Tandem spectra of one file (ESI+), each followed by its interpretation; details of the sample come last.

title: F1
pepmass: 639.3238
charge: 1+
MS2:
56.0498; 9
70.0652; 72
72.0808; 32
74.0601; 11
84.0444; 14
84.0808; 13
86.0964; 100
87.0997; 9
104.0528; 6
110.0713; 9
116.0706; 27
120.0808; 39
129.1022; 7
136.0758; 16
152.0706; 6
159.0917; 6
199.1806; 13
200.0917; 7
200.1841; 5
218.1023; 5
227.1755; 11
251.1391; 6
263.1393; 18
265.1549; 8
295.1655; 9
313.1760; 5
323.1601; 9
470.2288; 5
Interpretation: Likely formula C30H46N4O11 ([M+H]+, ion C30H47N4O11+). Eluted at 2.4 min.
Peak assignments: m/z 56.0498 C3H6N+; m/z 70.0652 C4H8N+; m/z 72.0808 C4H10N+; m/z 74.0601 C3H8NO+; m/z 84.0444 C4H6NO+; m/z 84.0808 C5H10N+; m/z 86.0964 C5H12N+; m/z 110.0713 C5H8N3+; m/z 116.0706 C5H10NO2+; m/z 120.0808 C8H10N+; m/z 129.1022 C6H13N2O+; m/z 136.0758 C8H10NO+; m/z 152.0706 C8H10NO2+; m/z 159.0917 C10H11N2+; m/z 199.1806 C11H23N2O+; m/z 200.0917 C9H14NO4+; m/z 218.1023 C9H16NO5+; m/z 227.1755 C12H23N2O2+; m/z 251.1391 C13H19N2O3+; m/z 263.1393 C14H19N2O3+; m/z 265.1549 C14H21N2O3+; m/z 295.1655 C15H23N2O4+; m/z 313.1760 C15H25N2O5+; m/z 323.1601 C16H23N2O5+
Possible structures for C30H46N4O11 [M+H]+ (probability): CC(C)CC(NC(=O)C(NCC(=O)C(O)C(O)C(O)CO)C(C)O)C(=O)NC(Cc1ccccc1)C(=O)N1CCCC1C(=O)O (in silico): 11%; CCC(C)C(NC(=O)C(NCC(=O)C(O)C(O)C(O)CO)C(C)O)C(=O)NC(Cc1ccccc1)C(=O)N1CCCC1C(=O)O (in silico): 10%; something else: 79%

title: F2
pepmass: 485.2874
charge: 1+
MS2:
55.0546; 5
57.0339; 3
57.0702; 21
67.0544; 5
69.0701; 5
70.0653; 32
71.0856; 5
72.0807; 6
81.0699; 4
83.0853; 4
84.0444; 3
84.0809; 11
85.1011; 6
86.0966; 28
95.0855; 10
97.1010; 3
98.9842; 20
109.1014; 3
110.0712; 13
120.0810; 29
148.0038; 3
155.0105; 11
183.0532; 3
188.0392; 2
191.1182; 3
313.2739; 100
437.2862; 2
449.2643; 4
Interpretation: Small ions: 120.0810 C8H10N+, 110.0712 C5H8N3+, 95.0855 C7H11+, 86.0966 C5H12N+, 85.1011 C6H13+, 84.0809 C5H10N+, 72.0807 C4H10N+, 71.0856 C5H11+, 70.0653 C4H8N+, 69.0701 C5H9+, 57.0702 C4H9+. Possible markers: 120.0810 (phenylalanine immonium), 86.0966 (leucine or isoleucine immonium), 70.0653 (proline immonium). Eluted at 5.8 min.

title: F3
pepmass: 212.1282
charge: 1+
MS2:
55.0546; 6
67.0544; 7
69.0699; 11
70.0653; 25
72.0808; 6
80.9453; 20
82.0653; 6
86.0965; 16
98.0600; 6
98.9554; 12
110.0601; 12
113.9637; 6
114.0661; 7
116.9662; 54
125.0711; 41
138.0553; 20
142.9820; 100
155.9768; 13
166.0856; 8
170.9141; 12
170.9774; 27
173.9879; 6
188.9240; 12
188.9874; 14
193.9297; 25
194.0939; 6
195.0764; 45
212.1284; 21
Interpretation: Ion formula probably C11H18NO3+. This ion alone may not settle the call. Much of the strong signal is not assigned to this ion. Eluted at 7.5 min.

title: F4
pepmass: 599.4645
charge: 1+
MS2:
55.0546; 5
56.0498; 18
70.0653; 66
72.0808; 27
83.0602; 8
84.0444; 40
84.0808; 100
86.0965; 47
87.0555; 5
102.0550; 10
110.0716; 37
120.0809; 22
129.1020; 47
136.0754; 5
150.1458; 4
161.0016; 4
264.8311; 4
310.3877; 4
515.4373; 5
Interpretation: Small ions: 120.0809 C8H10N+, 110.0716 C5H8N3+, 102.0550 C4H8NO2+, 86.0965 C5H12N+, 84.0808 C5H10N+, 84.0444 C4H6NO+, 83.0602 C4H7N2+, 72.0808 C4H10N+, 70.0653 C4H8N+, 56.0498 C3H6N+. Possible markers: 120.0809 (phenylalanine immonium), 110.0716 (histidine immonium), 86.0965 (leucine or isoleucine immonium). Eluted at 6.1 min.

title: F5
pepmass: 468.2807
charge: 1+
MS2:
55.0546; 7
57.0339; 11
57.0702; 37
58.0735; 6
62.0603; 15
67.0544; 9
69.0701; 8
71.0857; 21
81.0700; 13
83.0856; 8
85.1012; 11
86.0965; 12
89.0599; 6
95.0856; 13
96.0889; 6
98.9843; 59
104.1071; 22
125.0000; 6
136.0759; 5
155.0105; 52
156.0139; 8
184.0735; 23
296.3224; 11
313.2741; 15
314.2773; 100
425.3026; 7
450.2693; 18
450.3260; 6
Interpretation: Precursor loses H2O to 450.2693. Small ions: 136.0759 C8H10NO+, 104.1071 C5H14NO+, 95.0856 C7H11+, 89.0599 C4H9O2+, 86.0965 C5H12N+, 85.1012 C6H13+, 83.0856 C6H11+, 81.0700 C6H9+, 71.0857 C5H11+, 69.0701 C5H9+, 67.0544 C5H7+, 62.0603 C2H8NO+, 57.0702 C4H9+, 57.0339 C3H5O+, 55.0546 C4H7+. Possible markers: 104.1071 (choline). Eluted at 3.1 min.

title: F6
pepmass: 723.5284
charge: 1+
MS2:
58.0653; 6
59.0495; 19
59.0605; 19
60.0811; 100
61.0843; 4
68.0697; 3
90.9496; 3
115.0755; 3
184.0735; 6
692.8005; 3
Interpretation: Ion formula C40H77NaO7P+; adduct and structure open. This ion alone may not settle the call. Much of the strong signal is not assigned to this ion. Eluted at 4.6 min.

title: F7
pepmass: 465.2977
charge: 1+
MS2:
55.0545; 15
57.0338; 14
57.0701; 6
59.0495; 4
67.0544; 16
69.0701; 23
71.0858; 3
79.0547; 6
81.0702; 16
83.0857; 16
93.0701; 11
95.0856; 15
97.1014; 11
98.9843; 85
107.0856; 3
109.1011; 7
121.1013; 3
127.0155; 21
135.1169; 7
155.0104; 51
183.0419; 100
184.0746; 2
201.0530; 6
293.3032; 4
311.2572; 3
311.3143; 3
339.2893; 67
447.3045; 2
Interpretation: Likely formula C23H45O7P ([M+H]+, ion C23H46O7P+). Class: Glycerophospholipids. Eluted at 3.6 min.
Peak assignments: m/z 55.0545 C4H7+; m/z 57.0338 C3H5O+; m/z 57.0701 C4H9+; m/z 67.0544 C5H7+; m/z 69.0701 C5H9+; m/z 79.0547 C6H7+; m/z 81.0702 C6H9+; m/z 83.0857 C6H11+; m/z 93.0701 C7H9+; m/z 95.0856 C7H11+; m/z 97.1014 C7H13+; m/z 98.9843 H4O4P+; m/z 109.1011 C8H13+; m/z 127.0155 C2H8O4P+; m/z 135.1169 C10H15+; m/z 155.0104 C3H8O5P+; m/z 183.0419 C5H12O5P+; m/z 201.0530 C5H14O6P+; m/z 339.2893 C21H39O3+ loss of C2H7O4P
Possible structures for C23H45O7P [M+H]+ (probability): CCCCCCCCC=CCCCCCCCC(=O)OCC(O)COP(=O)(O)OCC: 47%; CCCCCCCCC=CCCCCCCCC(=O)OCC(O)COP(=O)(OC)OC: 4%; something else: 49%

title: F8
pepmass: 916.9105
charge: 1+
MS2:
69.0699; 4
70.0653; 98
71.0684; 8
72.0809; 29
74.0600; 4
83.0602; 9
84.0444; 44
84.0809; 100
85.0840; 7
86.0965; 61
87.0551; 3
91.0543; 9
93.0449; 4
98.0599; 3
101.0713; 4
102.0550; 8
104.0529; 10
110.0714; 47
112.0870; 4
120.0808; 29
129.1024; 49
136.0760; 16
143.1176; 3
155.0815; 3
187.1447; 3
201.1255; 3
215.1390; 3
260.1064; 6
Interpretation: Small ions: 136.0760 C8H10NO+, 129.1024 C6H13N2O+, 120.0808 C8H10N+, 110.0714 C5H8N3+, 102.0550 C4H8NO2+, 91.0543 C7H7+, 86.0965 C5H12N+, 84.0809 C5H10N+, 84.0444 C4H6NO+, 83.0602 C4H7N2+, 72.0809 C4H10N+, 70.0653 C4H8N+. Possible markers: 136.0760 (tyrosine immonium), 120.0808 (phenylalanine immonium), 110.0714 (histidine immonium). Eluted at 6.1 min.

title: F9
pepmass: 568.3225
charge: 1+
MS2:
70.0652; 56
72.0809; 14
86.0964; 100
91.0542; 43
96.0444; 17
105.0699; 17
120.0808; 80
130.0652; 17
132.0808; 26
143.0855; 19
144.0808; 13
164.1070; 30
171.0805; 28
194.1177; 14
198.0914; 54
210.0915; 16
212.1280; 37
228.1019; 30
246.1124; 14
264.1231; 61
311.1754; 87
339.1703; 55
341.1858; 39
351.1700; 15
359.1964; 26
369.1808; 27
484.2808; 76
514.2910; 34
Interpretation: Precursor loses 3 H2O to 514.2910. Small ions: 164.1070 C10H14NO+, 144.0808 C10H10N+, 143.0855 C11H11+, 132.0808 C9H10N+, 130.0652 C9H8N+, 120.0808 C8H10N+, 105.0699 C8H9+, 96.0444 C5H6NO+, 91.0542 C7H7+, 86.0964 C5H12N+, 72.0809 C4H10N+, 70.0652 C4H8N+. Possible markers: 130.0652 (indole methylene), 120.0808 (phenylalanine immonium), 91.0542 (benzyl or tropylium). Eluted at 2.5 min.

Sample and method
Sample origin: Mus musculus
MS platform: Q Exactive
Time: 12 days post infection
Material: cecum tissue
Treatment: uninfected control
Method: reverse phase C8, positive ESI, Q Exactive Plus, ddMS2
Health: healthy
Project: Mice GIMap Large-Intestine Positive
